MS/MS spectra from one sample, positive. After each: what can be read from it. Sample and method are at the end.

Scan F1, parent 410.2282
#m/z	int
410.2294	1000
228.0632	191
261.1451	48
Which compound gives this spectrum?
Ion formula probably C23H33NNaO4+. Confidence 0.54. RT 834 s.

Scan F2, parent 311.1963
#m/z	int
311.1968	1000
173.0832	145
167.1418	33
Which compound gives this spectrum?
The ion is C19H28NaO2+. Another ion of the same compound would help confirm this. RT 872 s.

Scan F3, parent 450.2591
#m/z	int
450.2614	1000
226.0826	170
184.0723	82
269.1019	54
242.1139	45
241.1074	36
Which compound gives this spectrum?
Formula candidates: C21H41NO7P+ (100% of fragment height). RT 984 s.

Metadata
Organism: Burkholderia
Instrument: impact
Preparation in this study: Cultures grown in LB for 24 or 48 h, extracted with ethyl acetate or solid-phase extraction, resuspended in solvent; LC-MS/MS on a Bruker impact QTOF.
Strain: Burkholderia thailandensis E264
Extract: ethyl acetate
Medium: LB
Time: 48 h
Project: Burkholderia trimethoprim LB
Tags: Burkholderia, Trimethoprim
